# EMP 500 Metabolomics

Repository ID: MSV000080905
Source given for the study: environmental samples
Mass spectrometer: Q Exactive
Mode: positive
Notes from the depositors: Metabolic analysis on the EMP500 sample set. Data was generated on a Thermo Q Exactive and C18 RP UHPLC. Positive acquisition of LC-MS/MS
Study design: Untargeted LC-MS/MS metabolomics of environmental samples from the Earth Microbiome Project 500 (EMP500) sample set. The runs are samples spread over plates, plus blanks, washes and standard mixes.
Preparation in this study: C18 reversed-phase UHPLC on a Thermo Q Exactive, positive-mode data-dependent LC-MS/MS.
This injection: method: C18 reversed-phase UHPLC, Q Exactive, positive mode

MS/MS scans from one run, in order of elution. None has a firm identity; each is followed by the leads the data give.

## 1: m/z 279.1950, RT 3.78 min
81.0700  0.264 = C6H9+
93.0699  0.214 = C7H9+
95.0856  0.273 = C7H11+
105.0699  0.186 = C8H9+
107.0856  0.187 = C8H11+
119.0857  0.265 = C9H11+
123.0805  0.220 = C8H11O+
131.0857  0.235 = C10H11+
137.0962  1.000 = C9H13O+
143.0856  0.218 = C11H11+
145.1012  0.194 = C11H13+
155.0856  0.298
157.1012  0.240
169.1013  0.222
181.1012  0.425 = C14H13+ (loss of C3H14O3)
183.1169  0.232 = C14H15+ (loss of C3H12O3)
195.1169  0.535 = C15H15+ (loss of C2H12O3)
209.0970  0.140
209.1326  0.388 = C16H17+ (loss of CH10O3)
211.1120  0.143
219.1170  0.309
223.1122  0.258
235.1482  0.185
237.1274  0.524
237.1627  0.145
251.1793  0.899
261.1623  0.546
261.1850  0.203 = C17H25O2+ (loss of H2O)
Annotation: Tentative composition C17H27O3+.

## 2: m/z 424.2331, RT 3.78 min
81.0700  0.615 = C6H9+
91.0542  0.375 = C7H7+
93.0699  0.460 = C7H9+
95.0855  0.375 = C7H11+
105.0700  0.624 = C8H9+
107.0856  0.393 = C8H11+
117.0700  0.353 = C9H9+
119.0856  0.370 = C9H11+
129.0698  0.323 = C10H9+
131.0856  0.688 = C10H11+
133.1013  0.381 = C10H13+
143.0856  0.764 = C11H11+
145.1012  1.000 = C11H13+
155.0857  0.652 = C12H11+
157.1014  0.499 = C12H13+
159.1170  0.316 = C12H15+
161.0961  0.301 = C11H13O+
169.1013  0.557 = C13H13+
171.1170  0.387 = C13H15+
173.0963  0.717 = C12H13O+
181.1012  0.415 = C14H13+
183.1168  0.521 = C14H15+
195.1169  0.423 = C15H15+
197.1325  0.551 = C15H17+
207.1171  0.339 = C16H15+
225.1280  0.327 = C16H17O+
313.1790  0.400 = C20H25O3+
347.1858  0.309 = C20H27O5+ (loss of C2H7NO2)
Annotation: Ion C22H34NO7+, likely [M+NH4]+ of C22H30O7; structure open.

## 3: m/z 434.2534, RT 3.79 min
88.0394  0.124 = C3H6NO2+
95.0856  0.147 = C7H11+
105.0699  0.285 = C8H9+
123.0805  0.299 = C8H11O+
131.0856  0.210 = C10H11+
143.0856  0.511 = C11H11+
145.1013  0.784 = C11H13+
147.1169  0.121 = C11H15+
173.1326  0.344 = C13H17+
174.0915  0.182 = C11H12NO+
180.0656  0.172 = C9H10NO3+
200.1071  0.747 = C13H14NO+
218.1177  0.148 = C13H16NO2+
220.0970  0.224 = C12H14NO3+
244.1332  0.543 = C15H18NO2+
246.1125  0.723 = C14H16NO3+
249.1637  0.143
267.1741  0.330 = C19H23O+
274.1435  0.136 = C16H20NO3+
295.1687  0.133
296.2005  0.219 = C20H26NO+
324.1958  0.542 = C21H26NO2+
342.2067  0.236 = C21H28NO3+ (loss of C3H8O3)
352.1911  0.156 = C22H26NO3+ (loss of C2H10O3)
370.2017  0.964 = C22H28NO4+ (loss of C2H8O2)
386.2329  0.372 = C23H32NO4+ (loss of CH4O2)
402.2279  1.000 = C23H32NO5+ (loss of CH4O)
403.2310  0.128
Annotation: Ion C24H36NO6+, likely [M+H]+ of C24H35NO6; structure open.

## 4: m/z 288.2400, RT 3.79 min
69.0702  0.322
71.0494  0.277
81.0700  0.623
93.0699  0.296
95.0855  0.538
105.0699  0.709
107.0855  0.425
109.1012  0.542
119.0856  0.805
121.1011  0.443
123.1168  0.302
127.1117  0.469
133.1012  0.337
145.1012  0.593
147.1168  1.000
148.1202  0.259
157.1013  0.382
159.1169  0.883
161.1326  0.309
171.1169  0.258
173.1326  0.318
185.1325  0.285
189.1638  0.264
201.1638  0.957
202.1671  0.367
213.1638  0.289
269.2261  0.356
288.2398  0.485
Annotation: Small ions: 123.1168 C9H15+, 121.1011 C9H13+, 109.1012 C8H13+, 107.0855 C8H11+, 95.0855 C7H11+, 93.0699 C7H9+, 81.0700 C6H9+, 71.0494 C4H7O+, 69.0702 C5H9+. No confident formula. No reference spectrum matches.

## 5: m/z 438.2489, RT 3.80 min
69.0702  0.147 = C5H9+
81.0701  0.208 = C6H9+
93.0699  0.191 = C7H9+
95.0855  0.271 = C7H11+
105.0699  0.233 = C8H9+
107.0856  0.232 = C8H11+
131.0856  0.273 = C10H11+
143.0856  0.248 = C11H11+
145.1013  0.250 = C11H13+
155.0855  0.173 = C12H11+
157.1013  0.142 = C12H13+
159.0806  0.177 = C11H11O+
159.1169  0.202 = C12H15+
169.1013  0.220 = C13H13+
181.1012  0.367 = C14H13+
183.1169  0.252 = C14H15+
195.1169  0.305 = C15H15+
227.1069  0.199 = C15H15O2+
237.1638  0.763 = C18H21+
247.1487  0.149
255.1744  0.140 = C18H23O+
265.1585  0.764
283.1690  1.000
293.1533  0.361 = C20H21O2+
297.1843  0.241 = C20H25O2+
311.1635  0.439 = C20H23O3+
325.1797  0.141 = C21H25O3+
329.1745  0.297 = C20H25O4+
Annotation: Ion C23H36NO7+, likely [M+NH4]+ of C23H32O7; structure open.

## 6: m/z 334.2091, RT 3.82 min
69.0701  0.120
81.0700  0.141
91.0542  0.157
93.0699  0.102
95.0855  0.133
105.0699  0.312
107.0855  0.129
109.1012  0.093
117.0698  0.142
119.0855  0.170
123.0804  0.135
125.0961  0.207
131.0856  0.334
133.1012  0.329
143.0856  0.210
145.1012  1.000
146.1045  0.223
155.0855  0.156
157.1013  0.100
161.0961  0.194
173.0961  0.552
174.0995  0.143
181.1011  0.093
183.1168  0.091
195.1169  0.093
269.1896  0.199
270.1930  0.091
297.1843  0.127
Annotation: Ion C20H29O4+, likely [M+H]+ of C20H28O4; structure open. What was isolated is the M+1 isotope of that ion.

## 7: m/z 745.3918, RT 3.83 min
145.1012  0.021
173.0963  0.020
353.1727  0.525
354.1761  0.054
355.1884  1.000 = C22H27O4+
356.1916  0.094
413.1934  0.166
Annotation: Tentative composition C44H57O10+. Another ion of the same compound would help confirm this.

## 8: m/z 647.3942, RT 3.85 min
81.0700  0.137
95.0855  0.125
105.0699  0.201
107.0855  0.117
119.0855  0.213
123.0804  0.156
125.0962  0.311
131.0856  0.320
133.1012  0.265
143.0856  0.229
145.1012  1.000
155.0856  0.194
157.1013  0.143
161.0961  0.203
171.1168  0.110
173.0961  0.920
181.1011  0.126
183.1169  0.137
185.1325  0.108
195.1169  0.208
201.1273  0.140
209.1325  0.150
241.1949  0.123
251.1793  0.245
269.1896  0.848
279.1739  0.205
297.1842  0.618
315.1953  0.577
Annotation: Tentative formulas, best first: C40H55O7+ (score 0.57, explains 100%). If right, neutral C40H54O7, [M+H]+. Under C40H55O7+: main product ions: 315.1953 C20H27O3+, 297.1842 C20H25O2+, 279.1739 C20H23O+, 269.1896 C19H25O+, 251.1793 C19H23+, 241.1949 C18H25+, 209.1325 C16H17+, 201.1273 C14H17O+, 195.1169 C15H15+, 185.1325 C14H17+, 183.1169 C14H15+, 181.1011 C14H13+, 173.0961 C12H13O+, 171.1168 C13H15+, 161.0961 C11H13O+, 157.1013 C12H13+, 155.0856 C12H11+, 145.1012 C11H13+, 143.0856 C11H11+, 133.1012 C10H13+, 131.0856 C10H11+, 125.0962 C8H13O+, 123.0804 C8H11O+, 119.0855 C9H11+, 107.0855 C8H11+, 105.0699 C8H9+, 95.0855 C7H11+, 81.0700 C6H9+. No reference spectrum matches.

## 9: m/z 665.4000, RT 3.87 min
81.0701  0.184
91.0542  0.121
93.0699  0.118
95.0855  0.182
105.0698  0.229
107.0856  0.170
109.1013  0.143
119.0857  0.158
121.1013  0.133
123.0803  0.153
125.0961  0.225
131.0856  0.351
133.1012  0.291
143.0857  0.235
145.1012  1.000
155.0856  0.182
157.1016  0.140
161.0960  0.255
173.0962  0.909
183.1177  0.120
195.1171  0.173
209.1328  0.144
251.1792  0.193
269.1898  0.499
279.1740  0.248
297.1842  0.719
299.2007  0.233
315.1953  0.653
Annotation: Small ions: 157.1016 C12H13+, 155.0856 C12H11+, 145.1012 C11H13+, 143.0857 C11H11+, 133.1012 C10H13+, 131.0856 C10H11+, 121.1013 C9H13+, 119.0857 C9H11+, 109.1013 C8H13+, 107.0856 C8H11+, 105.0698 C8H9+, 95.0855 C7H11+, 93.0699 C7H9+, 91.0542 C7H7+, 81.0701 C6H9+. Tentative formulas, best first: C35H57N2O10+ (score 0.14, explains 100%). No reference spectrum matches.

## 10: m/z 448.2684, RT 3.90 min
95.0855  0.114 = C7H11+
102.0550  0.093 = C4H8NO2+
105.0699  0.183 = C8H9+
123.0804  0.270 = C8H11O+
131.0855  0.159 = C10H11+
143.0855  0.374 = C11H11+
145.1012  0.564 = C11H13+
148.0757  0.102 = C9H10NO+
173.1324  0.168 = C13H17+
183.1169  0.092 = C14H15+
188.1069  0.153 = C12H14NO+
194.0812  0.094 = C10H12NO3+
214.1226  0.635 = C14H16NO+
232.1331  0.098 = C14H18NO2+
234.1126  0.112 = C13H16NO3+
249.1638  0.146
260.1279  0.283 = C15H18NO3+
267.1740  0.283 = C19H23O+
295.1685  0.124
310.2158  0.177 = C21H28NO+
338.2111  1.000 = C22H28NO2+
339.2150  0.136
356.2225  0.142 = C22H30NO3+ (loss of C3H8O3)
366.2063  0.102 = C23H28NO3+ (loss of C2H10O3)
370.2386  0.206 = C23H32NO3+ (loss of C2H6O3)
384.2169  0.564 = C23H30NO4+ (loss of C2H8O2)
416.2431  0.897 = C24H34NO5+ (loss of CH4O)
417.2463  0.126
Annotation: Ion C25H38NO6+, likely [M+H]+ of C25H37NO6; structure open.

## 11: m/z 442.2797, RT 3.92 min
69.0702  0.160 = C5H9+
81.0701  0.208 = C6H9+
93.0699  0.203 = C7H9+
95.0856  0.197 = C7H11+
105.0699  0.197 = C8H9+
107.0856  0.172 = C8H11+
119.0856  0.377 = C9H11+
123.0805  0.260 = C8H11O+
125.0962  0.174 = C8H13O+
131.0857  0.295 = C10H11+
143.0856  0.294 = C11H11+
145.1013  1.000 = C11H13+
155.0857  0.197 = C12H11+
157.1015  0.184 = C12H13+
173.0962  0.736 = C12H13O+
183.1171  0.177 = C14H15+
185.1327  0.168 = C14H17+
191.1067  0.230 = C12H15O2+
195.1171  0.231 = C15H15+
241.1951  0.215 = C18H25+
243.1744  0.330 = C17H23O+
251.1795  0.335
269.1898  0.392
279.1739  0.255 = C20H23O+
297.1843  0.636 = C20H25O2+
315.1955  0.479 = C20H27O3+
333.2061  0.188 = C20H29O4+
383.1820  0.910
Annotation: Tentative composition C23H40NO7+.

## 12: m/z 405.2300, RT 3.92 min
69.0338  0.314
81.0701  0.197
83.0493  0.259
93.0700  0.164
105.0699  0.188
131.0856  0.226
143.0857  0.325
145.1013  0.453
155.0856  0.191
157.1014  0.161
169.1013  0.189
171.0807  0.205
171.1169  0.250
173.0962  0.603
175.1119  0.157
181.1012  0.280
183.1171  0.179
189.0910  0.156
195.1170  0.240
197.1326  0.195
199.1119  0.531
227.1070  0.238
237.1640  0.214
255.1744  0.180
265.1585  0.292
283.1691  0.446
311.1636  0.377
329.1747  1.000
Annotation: Small ions: 171.1169 C13H15+, 169.1013 C13H13+, 157.1014 C12H13+, 155.0856 C12H11+, 145.1013 C11H13+, 143.0857 C11H11+, 131.0856 C10H11+, 105.0699 C8H9+, 93.0700 C7H9+, 83.0493 C5H7O+, 81.0701 C6H9+, 69.0338 C4H5O+. No confident formula. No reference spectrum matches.

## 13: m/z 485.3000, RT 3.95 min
143.0862  0.080 = C11H11+
145.1015  0.077 = C11H13+
147.0438  0.069 = C9H7O2+
161.0963  0.141 = C11H13O+
173.0596  0.227 = C11H9O2+
184.0885  0.082
184.1122  0.375 = C13H14N+
189.0911  1.000 = C12H13O2+
190.0944  0.244
191.0707  0.078 = C11H11O3+
233.0804  0.174 = C13H13O4+
261.0751  0.144 = C14H13O5+
297.1960  0.081 = C19H25N2O+
315.1371  0.134
316.1418  0.090
343.1402  0.079
343.2020  0.859 = C20H27N2O3+
344.2060  0.112
375.1593  0.204
376.1625  0.119
403.1539  0.266
404.1568  0.168
421.1649  0.272
422.1692  0.169
449.1577  0.084
467.1701  0.144
468.1744  0.120
485.3033  0.239 = precursor
Annotation: Tentative composition C28H41N2O5+.
Possible structures for C28H37NO5 [M+NH4]+ (probability): CC(C)N(Cc1ccccc1OCCCCCC(=O)O)C(=O)c1ccc(C2CCCCO2)cc1 (15%) | something else (85%)

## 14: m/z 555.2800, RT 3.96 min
55.0547  0.129 = C4H7+
57.0704  0.124 = C4H9+
67.0545  0.225 = C5H7+
69.0702  0.291 = C5H9+
71.0858  0.097 = C5H11+
79.0543  0.078 = C6H7+
81.0700  0.442 = C6H9+
83.0856  0.303 = C6H11+
93.0698  0.155 = C7H9+
95.0855  0.365 = C7H11+
97.0648  0.086 = C6H9O+
97.1012  0.301 = C7H13+
107.0855  0.191 = C8H11+
109.1012  0.211 = C8H13+
121.1012  0.456 = C9H13+
123.1169  0.231 = C9H15+
135.1168  0.454 = C10H15+
137.1325  0.143 = C10H17+
149.1325  0.209 = C11H17+
163.1479  0.150 = C12H19+
219.2109  0.753 = C16H27+
237.2212  1.000 = C16H29O+
238.2250  0.102
248.0916  0.090
255.2319  0.171 = C16H31O2+
311.2574  0.940 = C19H35O3+
312.2610  0.107
329.2692  0.135 = C19H37O4+
Annotation: Ion C25H47O11S+, likely [M+H]+ of C25H46O11S; structure open.

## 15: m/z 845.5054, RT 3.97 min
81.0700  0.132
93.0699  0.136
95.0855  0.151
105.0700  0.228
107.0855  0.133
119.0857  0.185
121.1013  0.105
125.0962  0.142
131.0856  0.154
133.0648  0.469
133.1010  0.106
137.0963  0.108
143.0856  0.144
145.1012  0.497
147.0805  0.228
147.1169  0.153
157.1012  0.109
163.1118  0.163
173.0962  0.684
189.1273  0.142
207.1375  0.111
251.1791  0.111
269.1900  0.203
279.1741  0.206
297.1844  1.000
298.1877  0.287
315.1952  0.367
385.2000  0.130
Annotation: Small ions: 157.1012 C12H13+, 147.1169 C11H15+, 145.1012 C11H13+, 143.0856 C11H11+, 137.0963 C9H13O+, 133.1010 C10H13+, 131.0856 C10H11+, 125.0962 C8H13O+, 121.1013 C9H13+, 119.0857 C9H11+, 107.0855 C8H11+, 105.0700 C8H9+, 95.0855 C7H11+, 93.0699 C7H9+, 81.0700 C6H9+. No confident formula. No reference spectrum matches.

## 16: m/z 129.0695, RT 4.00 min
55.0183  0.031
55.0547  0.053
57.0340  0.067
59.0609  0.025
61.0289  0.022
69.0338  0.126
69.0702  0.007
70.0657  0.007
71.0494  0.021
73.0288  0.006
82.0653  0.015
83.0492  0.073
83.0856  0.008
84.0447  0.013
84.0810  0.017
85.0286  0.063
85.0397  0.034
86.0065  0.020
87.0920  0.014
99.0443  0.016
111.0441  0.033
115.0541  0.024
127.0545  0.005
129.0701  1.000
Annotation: Small ions: 115.0541 C9H7+, 55.0547 C4H7+. No confident formula. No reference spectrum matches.

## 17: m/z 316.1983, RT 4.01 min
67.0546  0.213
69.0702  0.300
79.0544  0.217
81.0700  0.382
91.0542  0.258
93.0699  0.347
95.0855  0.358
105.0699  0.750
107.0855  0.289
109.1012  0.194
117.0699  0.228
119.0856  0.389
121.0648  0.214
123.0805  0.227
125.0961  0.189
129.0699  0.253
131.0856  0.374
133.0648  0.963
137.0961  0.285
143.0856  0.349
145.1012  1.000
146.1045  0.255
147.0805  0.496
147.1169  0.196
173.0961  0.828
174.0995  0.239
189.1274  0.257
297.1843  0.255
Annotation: Ion formula C20H27O3+; adduct and structure open. What was isolated is the M+1 isotope of that ion.

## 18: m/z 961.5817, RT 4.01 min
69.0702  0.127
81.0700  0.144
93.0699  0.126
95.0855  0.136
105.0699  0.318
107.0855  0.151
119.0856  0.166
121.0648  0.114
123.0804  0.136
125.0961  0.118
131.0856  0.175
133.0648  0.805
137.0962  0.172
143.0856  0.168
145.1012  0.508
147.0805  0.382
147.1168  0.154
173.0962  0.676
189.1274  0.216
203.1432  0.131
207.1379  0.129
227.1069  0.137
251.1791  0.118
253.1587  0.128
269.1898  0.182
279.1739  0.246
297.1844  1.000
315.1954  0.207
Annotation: Small ions: 147.1168 C11H15+, 145.1012 C11H13+, 143.0856 C11H11+, 137.0962 C9H13O+, 131.0856 C10H11+, 121.0648 C8H9O+, 119.0856 C9H11+, 107.0855 C8H11+, 105.0699 C8H9+, 95.0855 C7H11+, 93.0699 C7H9+, 81.0700 C6H9+, 69.0702 C5H9+. No confident formula. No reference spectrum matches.

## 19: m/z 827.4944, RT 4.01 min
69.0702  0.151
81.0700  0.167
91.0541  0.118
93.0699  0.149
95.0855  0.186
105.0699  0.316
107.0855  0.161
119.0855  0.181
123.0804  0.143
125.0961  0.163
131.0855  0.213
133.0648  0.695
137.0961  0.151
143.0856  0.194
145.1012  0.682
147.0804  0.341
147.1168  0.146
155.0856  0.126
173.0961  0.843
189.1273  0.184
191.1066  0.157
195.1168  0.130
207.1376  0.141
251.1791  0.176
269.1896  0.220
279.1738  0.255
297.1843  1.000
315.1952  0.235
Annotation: Small ions: 155.0856 C12H11+, 147.1168 C11H15+, 145.1012 C11H13+, 143.0856 C11H11+, 131.0855 C10H11+, 119.0855 C9H11+, 107.0855 C8H11+, 105.0699 C8H9+, 95.0855 C7H11+, 93.0699 C7H9+, 91.0541 C7H7+, 81.0700 C6H9+, 69.0702 C5H9+. No confident formula. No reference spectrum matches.
